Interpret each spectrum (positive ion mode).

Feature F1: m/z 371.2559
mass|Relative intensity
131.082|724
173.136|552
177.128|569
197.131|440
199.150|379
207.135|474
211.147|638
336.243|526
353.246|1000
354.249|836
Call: Composition C24H35O3+; not identified further. A better scan would help confirm this. Retention time: 4.6 min.

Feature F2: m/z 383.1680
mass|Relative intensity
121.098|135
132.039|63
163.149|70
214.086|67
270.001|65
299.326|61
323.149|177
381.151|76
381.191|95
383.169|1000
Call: Best ion formula, uncertain: C17H28NaO8+. A better scan would help confirm this. Retention time: 4.6 min.

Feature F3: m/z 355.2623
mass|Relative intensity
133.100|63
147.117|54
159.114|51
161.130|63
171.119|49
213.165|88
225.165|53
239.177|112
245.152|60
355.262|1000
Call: Composition C24H35O2+; not identified further. May be an in-source fragment. Retention time: 4.6 min.

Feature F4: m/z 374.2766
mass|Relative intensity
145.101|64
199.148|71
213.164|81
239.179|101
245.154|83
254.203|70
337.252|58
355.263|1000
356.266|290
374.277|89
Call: Best ion formula, uncertain: C24H37O3+. What was isolated is the M+1 isotope of that ion. Confidence 0.86. Retention time: 4.6 min.

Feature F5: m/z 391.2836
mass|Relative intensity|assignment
119.087|38|
145.104|42|
159.117|50|C12H15+
161.133|47|
213.163|83|C16H21+ (loss of C8H18O4)
261.184|39|
337.251|59|C24H33O+ (loss of 3 H2O)
355.262|1000|C24H35O2+ (loss of 2 H2O)
356.267|199|
373.274|176|C24H37O3+ (loss of H2O)
Call: Composition C24H39O4+; not identified further. A better scan would help confirm this. Confidence 0.98. Retention time: 4.7 min.

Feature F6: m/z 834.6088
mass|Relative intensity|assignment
89.060|514|
124.080|182|
133.086|605|
177.112|359|
221.139|195|
355.264|1000|C24H35O2+
356.267|256|
373.273|583|C24H37O3+
426.320|512|C24H44NO5+
431.278|680|C26H39O5+
Call: Best ion formula, uncertain: C48H84NO10+. Confidence 0.70. Retention time: 4.7 min.

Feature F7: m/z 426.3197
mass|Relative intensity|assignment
102.070|67|
145.100|69|C11H13+
213.161|65|
337.257|61|
355.262|1000|C24H35O2+ (loss of H9NO3)
356.268|280|
373.275|468|C24H37O3+ (loss of 2 H2O + NH3)
374.276|104|
411.224|70|
426.320|98|C24H44NO5+ (precursor)
Call: [M+NH4]+ of C24H40O5; probably cholic acid, CC(CCC(=O)O)C1CCC2C3C(O)CC4CC(O)CCC4(C)C3CC(O)C12C or a near isomer. Likely class: Steroids and steroid derivatives. A better scan would help confirm this. Confidence 0.74. Retention time: 4.7 min.
Possible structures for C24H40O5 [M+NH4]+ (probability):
  cholic acid, CC(CCC(=O)O)C1CCC2C3C(O)CC4CC(O)CCC4(C)C3CC(O)C12C: 0.13
  Muricholic acid, CC(CCC(=O)O)C1CCC2C3C(O)C(O)C4CC(O)CCC4(C)C3CCC12C: 0.05
  1,3,12-Trihydroxycholan-24-oic acid, CC(CCC(=O)O)C1CCC2C3CCC4CC(O)CC(O)C4(C)C3CC(O)C12C: 0.04
  none of these: 0.78

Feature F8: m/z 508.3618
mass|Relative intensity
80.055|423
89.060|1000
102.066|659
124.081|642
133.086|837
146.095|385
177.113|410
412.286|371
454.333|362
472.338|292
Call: [M+H]+ of C29H49NO6; a weak lead is Val-CA, CC(C)C(NC(=O)CCC(C)C1CCC2C3C(O)CC4CC(O)CCC4(C)C3CC(O)C12C)C(=O)O or something close to it. Retention time: 4.7 min.

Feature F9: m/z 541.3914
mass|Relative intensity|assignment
80.055|193|
89.059|1000|C4H9O2+
102.068|600|
117.090|305|C6H13O2+
124.080|447|
133.085|971|C6H13O3+
146.095|270|
155.100|265|
177.111|590|
221.139|247|C10H21O5+
Call: Likely PPG (9), CC(O)COC(C)COC(C)COC(C)COC(C)COC(C)COC(C)COC(C)COC(C)CO (C27H56O10, [M+H]+). A better scan would help confirm this. Confidence 0.75. Retention time: 4.7 min.
Possible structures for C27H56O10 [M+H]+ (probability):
  PPG (9), CC(O)COC(C)COC(C)COC(C)COC(C)COC(C)COC(C)COC(C)COC(C)CO: 0.75
  none of these: 0.25

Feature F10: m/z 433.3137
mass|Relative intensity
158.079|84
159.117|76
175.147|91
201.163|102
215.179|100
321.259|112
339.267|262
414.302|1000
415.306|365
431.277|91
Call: Best ion formula, uncertain: C26H42NO4+. What was isolated is the M+1 isotope of that ion. Retention time: 4.7 min.

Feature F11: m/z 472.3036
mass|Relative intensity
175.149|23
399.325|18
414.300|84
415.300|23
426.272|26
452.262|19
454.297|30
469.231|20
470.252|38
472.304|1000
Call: Composition C26H43NNaO5+; not identified further. Another ion of the same compound would help confirm this. Retention time: 4.8 min.

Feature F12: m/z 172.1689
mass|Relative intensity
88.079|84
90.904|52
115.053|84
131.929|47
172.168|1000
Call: Best ion formula, uncertain: C10H22NO+. Retention time: 4.8 min.

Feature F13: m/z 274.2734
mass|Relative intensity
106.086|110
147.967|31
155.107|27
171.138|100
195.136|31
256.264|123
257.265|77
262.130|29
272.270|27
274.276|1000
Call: Formula candidates: C16H36NO2+ 0.55. The first would be C16H35NO2 as [M+H]+. Under C16H36NO2+: fragment formulas: 256.264 C16H34NO+, 106.086 C4H12NO2+. Retention time: 4.8 min.

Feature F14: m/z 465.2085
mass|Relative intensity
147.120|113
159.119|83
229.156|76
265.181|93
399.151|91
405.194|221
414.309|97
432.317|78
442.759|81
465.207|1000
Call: Best ion formula, uncertain: C22H34NaO9+. A better scan would help confirm this. Retention time: 4.8 min.

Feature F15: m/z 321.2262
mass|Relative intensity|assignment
79.054|31|
90.062|21|
139.146|33|
150.102|21|
165.093|24|
171.137|1000|C10H19O2+ (loss of C6H14O4)
172.142|119|
262.154|35|
304.113|29|
319.108|25|
Call: Likely 2-[2-[2-(2-hydroxyethoxy)ethoxy]ethoxy]ethyl octanoate, CCCCCCCC(=O)OCCOCCOCCOCCO (C16H32O6, [M+H]+). Likely class: Fatty Acyls. A better scan would help confirm this. Confidence 0.74. Retention time: 4.8 min.
Possible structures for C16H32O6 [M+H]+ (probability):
  2-[2-[2-(2-hydroxyethoxy)ethoxy]ethoxy]ethyl octanoate, CCCCCCCC(=O)OCCOCCOCCOCCO: 0.74
  none of these: 0.26

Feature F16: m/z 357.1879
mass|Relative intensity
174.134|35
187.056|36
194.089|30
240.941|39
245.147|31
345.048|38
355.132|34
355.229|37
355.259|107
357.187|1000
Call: Low-mass fragments fit 174.134 C6H16N5O+. Retention time: 4.9 min.

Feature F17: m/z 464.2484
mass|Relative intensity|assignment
105.067|103|
119.088|121|
147.116|1000|C11H15+
148.116|130|
187.154|121|
205.155|86|
345.160|87|
385.225|96|
387.202|568|C19H31O8+ (loss of C2H7NO2)
407.211|181|
Call: Best ion formula, uncertain: C21H38NO10+. A better scan would help confirm this. Confidence 0.81. Retention time: 4.9 min.

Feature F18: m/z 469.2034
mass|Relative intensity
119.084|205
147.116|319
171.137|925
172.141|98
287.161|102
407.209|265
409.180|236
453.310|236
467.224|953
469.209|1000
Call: Mass differences fit C2H4O2 to 409.180. Low-mass fragments fit 147.116 C11H15+. Retention time: 4.9 min.

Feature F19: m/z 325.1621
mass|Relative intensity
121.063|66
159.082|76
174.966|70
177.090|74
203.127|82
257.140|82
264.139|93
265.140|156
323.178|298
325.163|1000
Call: Mass differences fit C2H4O2 to 265.140. Retention time: 4.9 min.

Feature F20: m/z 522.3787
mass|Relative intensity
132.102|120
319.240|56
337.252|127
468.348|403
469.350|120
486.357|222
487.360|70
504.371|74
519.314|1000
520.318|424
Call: Composition C30H52NO6+; not identified further. Some main peaks are unassigned, so the spectrum may be mixed. Retention time: 4.9 min.

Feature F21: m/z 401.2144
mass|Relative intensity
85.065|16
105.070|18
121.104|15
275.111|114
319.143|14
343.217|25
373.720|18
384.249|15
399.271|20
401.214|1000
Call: Composition C18H34NaO8+; not identified further. A better scan would help confirm this. Retention time: 4.9 min.

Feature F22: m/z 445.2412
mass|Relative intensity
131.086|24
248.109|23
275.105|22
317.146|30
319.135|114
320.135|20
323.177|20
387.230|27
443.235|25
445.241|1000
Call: Composition C20H38NaO9+; not identified further. A better scan would help confirm this. Retention time: 5.0 min.

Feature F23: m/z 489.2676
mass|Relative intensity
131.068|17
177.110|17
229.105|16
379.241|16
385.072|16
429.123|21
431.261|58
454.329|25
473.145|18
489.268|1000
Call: Best ion formula, uncertain: C22H42NaO10+. A better scan would help confirm this. Retention time: 5.0 min.

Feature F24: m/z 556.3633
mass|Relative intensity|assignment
166.086|132|C9H12NO2+
171.138|1000|C10H19O2+
172.140|89|
337.251|135|C24H33O+
502.331|320|C33H44NO3+ (loss of 3 H2O)
503.337|125|
520.341|223|C33H46NO4+ (loss of 2 H2O)
521.344|98|
538.353|71|C33H48NO5+ (loss of H2O)
541.357|230|
Call: Composition C33H50NO6+; not identified further. A better scan would help confirm this. Confidence 0.94. Retention time: 5.0 min.

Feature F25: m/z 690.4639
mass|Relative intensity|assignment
89.060|73|C4H9O2+
133.085|94|C6H13O3+
171.138|1000|C10H19O2+
172.141|82|
177.113|38|
673.438|134|C32H65O14+ (loss of NH3)
674.437|33|
690.465|923|C32H68NO14+ (precursor)
Call: Likely CCCCCCCC(=O)OCCOCCOCCOCCOCCOCCOCCOCCOCCOCCOCCOCCO (C32H64O14, [M+NH4]+). Likely class: Fatty Acyls. Confidence 0.78. Retention time: 5.0 min.
Possible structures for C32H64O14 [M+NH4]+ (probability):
  CCCCCCCC(=O)OCCOCCOCCOCCOCCOCCOCCOCCOCCOCCOCCOCCO: 0.78
  none of these: 0.22

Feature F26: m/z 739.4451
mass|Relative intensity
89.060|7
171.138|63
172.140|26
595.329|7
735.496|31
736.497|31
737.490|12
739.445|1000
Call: Best ion formula, uncertain: C34H68NaO15+. Retention time: 5.0 min.

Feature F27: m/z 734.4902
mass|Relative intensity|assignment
89.060|84|C4H9O2+
133.086|111|C6H13O3+
171.137|1000|C10H19O2+
172.141|93|
177.110|43|
717.465|76|C34H69O15+ (loss of NH3)
718.465|43|
734.491|941|C34H72NO15+ (precursor)
Call: Likely CCCCCCCC(=O)OCCOCCOCCOCCOCCOCCOCCOCCOCCOCCOCCOCCOCCO (C34H68O15, [M+NH4]+). Likely class: Fatty Acyls. Confidence 0.74. Retention time: 5.0 min.
Possible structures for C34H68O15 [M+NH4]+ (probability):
  CCCCCCCC(=O)OCCOCCOCCOCCOCCOCCOCCOCCOCCOCCOCCOCCOCCO: 0.74
  CCCCC(CC)C(=O)OCCOCCOCCOCCOCCOCCOCCOCCOCCOCCOCCOCCOCCO: 0.04
  none of these: 0.22

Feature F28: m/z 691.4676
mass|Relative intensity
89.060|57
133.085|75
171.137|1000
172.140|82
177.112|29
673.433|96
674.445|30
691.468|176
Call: [M+NH4]+ of C32H64O14; best candidate, uncertain: CCCCCCCC(=O)OCCOCCOCCOCCOCCOCCOCCOCCOCCOCCOCCOCCO. Likely class: Fatty Acyls. What was isolated is the M+1 isotope of that ion. Confidence 0.65. Retention time: 5.0 min.

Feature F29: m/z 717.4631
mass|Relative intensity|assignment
89.060|72|C4H9O2+
133.087|140|
171.138|1000|C10H19O2+
172.142|177|
177.113|50|
215.168|25|
303.219|32|
717.459|121|C34H69O15+ (precursor)
Call: Best ion formula, uncertain: C34H69O15+. A better scan would help confirm this. Confidence 0.81. Retention time: 5.0 min.
Possible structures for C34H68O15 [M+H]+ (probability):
  CCCCC(CC)C(=O)OCCOCCOCCOCCOCCOCCOCCOCCOCCOCCOCCOCCOCCO: 0.11
  CCCCCCCC(=O)OCCOCCOCCOCCOCCOCCOCCOCCOCCOCCOCCOCCOCCO: 0.10
  none of these: 0.79

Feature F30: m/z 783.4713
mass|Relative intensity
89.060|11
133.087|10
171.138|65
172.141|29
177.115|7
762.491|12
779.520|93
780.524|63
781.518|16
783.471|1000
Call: Best ion formula, uncertain: C36H72NaO16+. Retention time: 5.0 min.

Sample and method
Organism or sample type: Homo sapiens
MS platform: maXis
Study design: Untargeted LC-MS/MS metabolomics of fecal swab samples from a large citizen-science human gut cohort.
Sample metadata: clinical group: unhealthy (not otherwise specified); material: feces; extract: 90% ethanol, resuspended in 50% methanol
Title: AmericanGut3K dataset
